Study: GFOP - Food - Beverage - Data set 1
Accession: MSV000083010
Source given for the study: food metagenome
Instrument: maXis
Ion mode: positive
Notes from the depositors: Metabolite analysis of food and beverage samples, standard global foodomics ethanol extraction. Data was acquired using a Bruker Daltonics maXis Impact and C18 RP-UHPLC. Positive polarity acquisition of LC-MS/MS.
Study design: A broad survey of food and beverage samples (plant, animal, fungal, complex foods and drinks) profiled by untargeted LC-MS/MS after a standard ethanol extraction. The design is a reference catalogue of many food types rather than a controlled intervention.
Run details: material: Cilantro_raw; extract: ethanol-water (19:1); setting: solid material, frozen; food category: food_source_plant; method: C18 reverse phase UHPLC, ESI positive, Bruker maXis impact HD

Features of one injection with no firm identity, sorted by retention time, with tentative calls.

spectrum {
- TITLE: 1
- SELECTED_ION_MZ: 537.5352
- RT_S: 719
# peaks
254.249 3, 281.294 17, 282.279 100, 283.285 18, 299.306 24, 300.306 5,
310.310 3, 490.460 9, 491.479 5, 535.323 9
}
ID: Tentatively N-[2-(hexadecanoylamino)ethyl]hexadecanamide, CCCCCCCCCCCCCCCC(=O)NCCNC(=O)CCCCCCCCCCCCCCC or a related isomer (C34H68N2O2, [M+H]+). Class: Fatty Acyls. (p = 0.67).
Structure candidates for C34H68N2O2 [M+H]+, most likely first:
N-[2-(hexadecanoylamino)ethyl]hexadecanamide, CCCCCCCCCCCCCCCC(=O)NCCNC(=O)CCCCCCCCCCCCCCC: 67%
other: 33%
Peak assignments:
m/z 491.479 C33H63O2+ loss of CH6N2
m/z 299.306 C18H39N2O+
m/z 282.279 C18H36NO+
m/z 281.294 C18H37N2+

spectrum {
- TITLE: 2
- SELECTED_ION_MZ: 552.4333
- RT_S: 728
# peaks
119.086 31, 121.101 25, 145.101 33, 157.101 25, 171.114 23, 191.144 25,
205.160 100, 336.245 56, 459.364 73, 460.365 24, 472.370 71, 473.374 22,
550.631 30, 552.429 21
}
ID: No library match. No formula scored well. Fragments with one fitting formula: 157.101 C12H13+, 145.101 C11H13+, 121.101 C9H13+, 119.086 C9H11+.

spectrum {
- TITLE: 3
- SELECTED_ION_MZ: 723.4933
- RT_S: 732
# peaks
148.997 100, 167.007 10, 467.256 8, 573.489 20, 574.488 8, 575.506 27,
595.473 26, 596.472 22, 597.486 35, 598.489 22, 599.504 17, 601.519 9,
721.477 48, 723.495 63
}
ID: Tentatively CCCCCC=CCC=CCCCCCCCC(=O)OCC(COP(=O)(O)OCC)OC(=O)CCCCCCCCCCCCCCC or a related isomer (C39H73O8P, [M+Na]+). Class: Glycerophospholipids. (p = 0.52).
Structure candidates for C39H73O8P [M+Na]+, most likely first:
1-palmitoyl-2-linoleoyl-glycero-3-phosphoethanol, CCCCCC=CCC=CCCCCCCCC(=O)OC(COC(=O)CCCCCCCCCCCCCCC)COP(=O)(O)OCC: 30%
CCCCCC=CCC=CCCCCCCCC(=O)OCC(COP(=O)(O)OCC)OC(=O)CCCCCCCCCCCCCCC: 20%
CCCCCC=CCC=CCCCCCCCC(=O)OC(COC(=O)C(C)CCCCCCCCCCCCC)COP(=O)(O)OCC: 4%
other: 46%
Peak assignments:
m/z 723.495 C39H73NaO8P+ (precursor)
m/z 598.489 C37H67NaO4+•
m/z 575.506 C37H67O4+
m/z 573.489 C37H65O4+
m/z 167.007 C2H9NaO5P+
m/z 148.997 C2H7NaO4P+

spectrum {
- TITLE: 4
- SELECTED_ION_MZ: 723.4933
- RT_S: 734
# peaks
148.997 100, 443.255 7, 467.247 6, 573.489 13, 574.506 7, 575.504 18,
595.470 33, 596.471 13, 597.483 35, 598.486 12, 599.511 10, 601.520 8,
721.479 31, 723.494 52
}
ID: Tentatively CCCCCC=CCC=CCCCCCCCC(=O)OCC(COP(=O)(O)OCC)OC(=O)CCCCCCCCCCCCCCC or a related isomer (C39H73O8P, [M+Na]+). Class: Glycerophospholipids. (p = 0.52).
Structure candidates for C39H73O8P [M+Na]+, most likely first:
1-palmitoyl-2-linoleoyl-glycero-3-phosphoethanol, CCCCCC=CCC=CCCCCCCCC(=O)OC(COC(=O)CCCCCCCCCCCCCCC)COP(=O)(O)OCC: 30%
CCCCCC=CCC=CCCCCCCCC(=O)OCC(COP(=O)(O)OCC)OC(=O)CCCCCCCCCCCCCCC: 20%
CCCCCC=CCC=CCCCCCCCC(=O)OC(COC(=O)C(C)CCCCCCCCCCCCC)COP(=O)(O)OCC: 4%
other: 46%
Peak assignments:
m/z 723.494 C39H73NaO8P+ (precursor)
m/z 575.504 C37H67O4+
m/z 573.489 C37H65O4+
m/z 443.255 C23H40O6P+
m/z 148.997 C2H7NaO4P+

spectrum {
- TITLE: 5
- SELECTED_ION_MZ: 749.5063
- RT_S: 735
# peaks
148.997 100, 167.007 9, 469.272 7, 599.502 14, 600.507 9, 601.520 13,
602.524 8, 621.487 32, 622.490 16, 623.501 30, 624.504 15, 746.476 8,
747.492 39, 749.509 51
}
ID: C41H75NaO8P+; most likely C41H75O8P as [M+Na]+. No structure assigned. Class: Glycerophospholipids. (p = 0.97).
Structure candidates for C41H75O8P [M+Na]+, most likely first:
CCCCCC=CCC=CCCCCCCCC(=O)OC(COC(=O)CCCCCCCC=CCCCCCCCC)COP(=O)(O)OCC: 30%
CCC=CCC=CCC=CCCCCCCCCCC(=O)OC(COC(=O)CCCCCCCCCCCCCCC)COP(=O)(O)OCC: 8%
CCCC=CCC=CCCCCCCCC(=O)OC(COC(=O)CCCCCCCCCC=CCCCCCCCC)COP(=O)(O)OCC: 4%
other: 58%
Peak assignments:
m/z 749.509 C41H75NaO8P+ (precursor)
m/z 601.520 C39H69O4+
m/z 469.272 C25H42O6P+
m/z 167.007 C2H9NaO5P+
m/z 148.997 C2H7NaO4P+

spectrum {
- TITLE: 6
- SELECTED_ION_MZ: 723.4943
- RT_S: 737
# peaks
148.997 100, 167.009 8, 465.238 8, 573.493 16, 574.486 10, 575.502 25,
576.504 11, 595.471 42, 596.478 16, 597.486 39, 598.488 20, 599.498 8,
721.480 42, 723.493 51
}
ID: Tentatively CCCCCC=CCC=CCCCCCCCC(=O)OCC(COP(=O)(O)OCC)OC(=O)CCCCCCCCCCCCCCC or a related isomer (C39H73O8P, [M+Na]+). Class: Glycerophospholipids. This scan alone may not settle the call. (p = 0.51).
Structure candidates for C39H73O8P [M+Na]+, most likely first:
1-palmitoyl-2-linoleoyl-glycero-3-phosphoethanol, CCCCCC=CCC=CCCCCCCCC(=O)OC(COC(=O)CCCCCCCCCCCCCCC)COP(=O)(O)OCC: 30%
CCCCCC=CCC=CCCCCCCCC(=O)OCC(COP(=O)(O)OCC)OC(=O)CCCCCCCCCCCCCCC: 16%
CCCCCC=CCC=CCCCCCCCC(=O)OC(COC(=O)C(C)CCCCCCCCCCCCC)COP(=O)(O)OCC: 4%
other: 50%
Peak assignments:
m/z 723.493 C39H73NaO8P+ (precursor)
m/z 599.498 C37H68NaO4+
m/z 465.238 C23H39NaO6P+
m/z 148.997 C2H7NaO4P+

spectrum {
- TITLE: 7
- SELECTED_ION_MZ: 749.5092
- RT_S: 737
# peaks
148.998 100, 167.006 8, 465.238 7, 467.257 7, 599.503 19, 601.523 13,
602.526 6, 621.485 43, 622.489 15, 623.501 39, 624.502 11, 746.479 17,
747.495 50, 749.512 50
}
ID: C41H75NaO8P+; most likely C41H75O8P as [M+Na]+. No structure assigned. Class: Glycerophospholipids. (p = 0.97).
Structure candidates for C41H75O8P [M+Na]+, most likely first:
CCCCCC=CCC=CCCCCCCCC(=O)OC(COC(=O)CCCCCCCC=CCCCCCCCC)COP(=O)(O)OCC: 30%
CCC=CCC=CCC=CCCCCCCCCCC(=O)OC(COC(=O)CCCCCCCCCCCCCCC)COP(=O)(O)OCC: 8%
CCCC=CCC=CCCCCCCCC(=O)OC(COC(=O)CCCCCCCCCC=CCCCCCCCC)COP(=O)(O)OCC: 4%
other: 58%
Peak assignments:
m/z 749.512 C41H75NaO8P+ (precursor)
m/z 467.257 C25H40O6P+
m/z 465.238 C23H39NaO6P+
m/z 148.998 C2H7NaO4P+

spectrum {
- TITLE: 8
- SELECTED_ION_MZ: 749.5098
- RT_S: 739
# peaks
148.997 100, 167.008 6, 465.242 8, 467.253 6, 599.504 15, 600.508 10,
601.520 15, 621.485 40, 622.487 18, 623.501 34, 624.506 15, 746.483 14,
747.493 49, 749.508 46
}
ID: C41H75NaO8P+; most likely C41H75O8P as [M+Na]+. No structure assigned. Class: Glycerophospholipids. (p = 0.97).
Structure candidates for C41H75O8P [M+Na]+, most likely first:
CCCCCC=CCC=CCCCCCCCC(=O)OC(COC(=O)CCCCCCCC=CCCCCCCCC)COP(=O)(O)OCC: 30%
CCC=CCC=CCC=CCCCCCCCCCC(=O)OC(COC(=O)CCCCCCCCCCCCCCC)COP(=O)(O)OCC: 8%
CCCC=CCC=CCCCCCCCC(=O)OC(COC(=O)CCCCCCCCCC=CCCCCCCCC)COP(=O)(O)OCC: 4%
other: 58%
Peak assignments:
m/z 749.508 C41H75NaO8P+ (precursor)
m/z 601.520 C39H69O4+
m/z 599.504 C39H67O4+
m/z 167.008 C2H9NaO5P+
m/z 148.997 C2H7NaO4P+

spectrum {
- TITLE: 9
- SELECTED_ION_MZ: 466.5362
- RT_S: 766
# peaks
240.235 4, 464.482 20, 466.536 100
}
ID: Best ion formula, uncertain: C32H68N+. This scan alone may not settle the call.

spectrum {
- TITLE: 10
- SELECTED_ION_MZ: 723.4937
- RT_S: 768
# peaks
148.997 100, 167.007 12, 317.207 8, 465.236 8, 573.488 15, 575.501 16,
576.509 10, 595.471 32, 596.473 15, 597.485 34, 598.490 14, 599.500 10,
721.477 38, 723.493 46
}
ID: Tentatively CCCCCC=CCC=CCCCCCCCC(=O)OCC(COP(=O)(O)OCC)OC(=O)CCCCCCCCCCCCCCC or a related isomer (C39H73O8P, [M+Na]+). Class: Glycerophospholipids. (p = 0.52).
Structure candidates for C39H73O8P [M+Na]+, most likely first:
1-palmitoyl-2-linoleoyl-glycero-3-phosphoethanol, CCCCCC=CCC=CCCCCCCCC(=O)OC(COC(=O)CCCCCCCCCCCCCCC)COP(=O)(O)OCC: 30%
CCCCCC=CCC=CCCCCCCCC(=O)OCC(COP(=O)(O)OCC)OC(=O)CCCCCCCCCCCCCCC: 20%
CCCCCC=CCC=CCCCCCCCC(=O)OC(COC(=O)C(C)CCCCCCCCCCCCC)COP(=O)(O)OCC: 4%
other: 46%
Peak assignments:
m/z 723.493 C39H73NaO8P+ (precursor)
m/z 599.500 C37H68NaO4+
m/z 573.488 C37H65O4+
m/z 465.236 C23H39NaO6P+
m/z 317.207 C18H30NaO3+
m/z 167.007 C2H9NaO5P+
m/z 148.997 C2H7NaO4P+

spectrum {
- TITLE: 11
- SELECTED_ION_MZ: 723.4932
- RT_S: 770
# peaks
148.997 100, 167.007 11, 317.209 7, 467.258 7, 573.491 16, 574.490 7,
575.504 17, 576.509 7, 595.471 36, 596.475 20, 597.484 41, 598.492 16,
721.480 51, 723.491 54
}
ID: Tentatively CCCCCC=CCC=CCCCCCCCC(=O)OCC(COP(=O)(O)OCC)OC(=O)CCCCCCCCCCCCCCC or a related isomer (C39H73O8P, [M+Na]+). This scan alone may not settle the call. (p = 0.52).
Structure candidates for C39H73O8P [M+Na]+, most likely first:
1-palmitoyl-2-linoleoyl-glycero-3-phosphoethanol, CCCCCC=CCC=CCCCCCCCC(=O)OC(COC(=O)CCCCCCCCCCCCCCC)COP(=O)(O)OCC: 30%
CCCCCC=CCC=CCCCCCCCC(=O)OCC(COP(=O)(O)OCC)OC(=O)CCCCCCCCCCCCCCC: 16%
CCCCCC=CCC=CCCCCCCCC(=O)OC(COC(=O)C(C)CCCCCCCCCCCCC)COP(=O)(O)OCC: 4%
other: 50%
Peak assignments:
m/z 723.491 C39H73NaO8P+ (precursor)
m/z 598.492 C37H67NaO4+•
m/z 575.504 C37H67O4+
m/z 167.007 C2H9NaO5P+
m/z 148.997 C2H7NaO4P+

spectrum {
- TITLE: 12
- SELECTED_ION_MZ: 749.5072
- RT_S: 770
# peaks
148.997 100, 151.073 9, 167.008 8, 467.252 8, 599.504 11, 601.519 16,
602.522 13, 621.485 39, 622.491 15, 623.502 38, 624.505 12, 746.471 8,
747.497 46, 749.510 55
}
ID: C41H75NaO8P+; most likely C41H75O8P as [M+Na]+. No structure assigned. Class: Glycerophospholipids. (p = 0.96).
Structure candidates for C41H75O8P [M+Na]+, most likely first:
CCCCCC=CCC=CCCCCCCCC(=O)OC(COC(=O)CCCCCCCC=CCCCCCCCC)COP(=O)(O)OCC: 30%
CCC=CCC=CCC=CCCCCCCCCCC(=O)OC(COC(=O)CCCCCCCCCCCCCCC)COP(=O)(O)OCC: 8%
CCCC=CCC=CCCCCCCCC(=O)OC(COC(=O)CCCCCCCCCC=CCCCCCCCC)COP(=O)(O)OCC: 4%
other: 58%
Peak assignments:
m/z 749.510 C41H75NaO8P+ (precursor)
m/z 601.519 C39H69O4+
m/z 599.504 C39H67O4+
m/z 167.008 C2H9NaO5P+
m/z 151.073 C7H12NaO2+
m/z 148.997 C2H7NaO4P+

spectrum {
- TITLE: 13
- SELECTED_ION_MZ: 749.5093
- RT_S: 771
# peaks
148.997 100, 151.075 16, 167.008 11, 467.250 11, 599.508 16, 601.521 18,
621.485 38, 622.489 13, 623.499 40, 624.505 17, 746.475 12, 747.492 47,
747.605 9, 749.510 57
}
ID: C41H75NaO8P+; most likely C41H75O8P as [M+Na]+. No structure assigned. Class: Glycerophospholipids. (p = 0.95).
Structure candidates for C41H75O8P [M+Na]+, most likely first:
CCCCCC=CCC=CCCCCCCCC(=O)OC(COC(=O)CCCCCCCC=CCCCCCCCC)COP(=O)(O)OCC: 30%
CCC=CCC=CCC=CCCCCCCCCCC(=O)OC(COC(=O)CCCCCCCCCCCCCCC)COP(=O)(O)OCC: 8%
CCCC=CCC=CCCCCCCCC(=O)OC(COC(=O)CCCCCCCCCC=CCCCCCCCC)COP(=O)(O)OCC: 4%
other: 58%
Peak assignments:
m/z 749.510 C41H75NaO8P+ (precursor)
m/z 601.521 C39H69O4+
m/z 467.250 C23H41NaO6P+
m/z 167.008 C2H9NaO5P+
m/z 151.075 C9H11O2+
m/z 148.997 C2H7NaO4P+

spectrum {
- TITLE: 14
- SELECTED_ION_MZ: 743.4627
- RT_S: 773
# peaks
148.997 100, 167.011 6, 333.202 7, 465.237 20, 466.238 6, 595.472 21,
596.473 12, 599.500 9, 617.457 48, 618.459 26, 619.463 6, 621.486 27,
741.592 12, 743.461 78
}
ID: Tentatively CCC=CCC=CCC=CCCCCCCCC(=O)OCC(COP(=O)(O)OCC)OC(=O)CCCCCCCC=CCC=CCC=CCC or a related isomer (C41H69O8P, [M+Na]+). Class: Glycerophospholipids. (p = 0.51).
Structure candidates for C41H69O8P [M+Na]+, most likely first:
CCC=CCC=CCC=CCCCCCCCC(=O)OCC(COP(=O)(O)OCC)OC(=O)CCCCCCCC=CCC=CCC=CCC: 51%
CCC=CCC=CCC=CCCCCCCCCCC(=O)OC(COC(=O)CCCCCC=CCC=CCC=CCC)COP(=O)(O)OCC: 11%
other: 38%
Peak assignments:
m/z 743.461 C41H69NaO8P+ (precursor)
m/z 621.486 C39H66NaO4+
m/z 333.202 C18H30NaO4+
m/z 148.997 C2H7NaO4P+

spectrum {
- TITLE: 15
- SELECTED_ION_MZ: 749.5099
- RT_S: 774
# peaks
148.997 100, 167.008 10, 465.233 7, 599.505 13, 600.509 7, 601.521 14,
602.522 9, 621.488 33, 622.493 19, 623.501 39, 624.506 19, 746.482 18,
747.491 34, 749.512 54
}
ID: C41H75NaO8P+; most likely C41H75O8P as [M+Na]+. No structure assigned. Class: Glycerophospholipids. (p = 0.97).
Structure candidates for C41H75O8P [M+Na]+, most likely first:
CCCCCC=CCC=CCCCCCCCC(=O)OC(COC(=O)CCCCCCCC=CCCCCCCCC)COP(=O)(O)OCC: 30%
CCC=CCC=CCC=CCCCCCCCCCC(=O)OC(COC(=O)CCCCCCCCCCCCCCC)COP(=O)(O)OCC: 8%
CCCC=CCC=CCCCCCCCC(=O)OC(COC(=O)CCCCCCCCCC=CCCCCCCCC)COP(=O)(O)OCC: 4%
other: 58%
Peak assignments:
m/z 749.512 C41H75NaO8P+ (precursor)
m/z 601.521 C39H69O4+
m/z 599.505 C39H67O4+
m/z 167.008 C2H9NaO5P+
m/z 148.997 C2H7NaO4P+

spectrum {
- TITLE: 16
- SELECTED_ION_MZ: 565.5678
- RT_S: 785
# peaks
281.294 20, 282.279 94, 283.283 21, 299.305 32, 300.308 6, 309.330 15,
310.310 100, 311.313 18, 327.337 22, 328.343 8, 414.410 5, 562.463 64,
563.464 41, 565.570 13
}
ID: Tentatively N-[2-(hexadecanoylamino)ethyl]octadecanamide, CCCCCCCCCCCCCCCCCC(=O)NCCNC(=O)CCCCCCCCCCCCCCC or a related isomer (C36H72N2O2, [M+H]+). This scan alone may not settle the call. (p = 0.69).
Structure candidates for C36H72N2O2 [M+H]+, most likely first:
N-[2-(hexadecanoylamino)ethyl]octadecanamide, CCCCCCCCCCCCCCCCCC(=O)NCCNC(=O)CCCCCCCCCCCCCCC: 69%
other: 31%
Peak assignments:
m/z 565.570 C36H73N2O2+ (precursor)
m/z 327.337 C20H43N2O+
m/z 310.310 C20H40NO+
m/z 299.305 C18H39N2O+
m/z 282.279 C18H36NO+
m/z 281.294 C18H37N2+

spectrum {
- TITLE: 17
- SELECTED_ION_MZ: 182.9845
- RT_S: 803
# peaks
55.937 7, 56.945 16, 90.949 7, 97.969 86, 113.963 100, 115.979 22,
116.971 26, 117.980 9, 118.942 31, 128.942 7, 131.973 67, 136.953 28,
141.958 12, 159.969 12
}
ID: Likely inorganic or metal-containing ion. (p = 0.80)
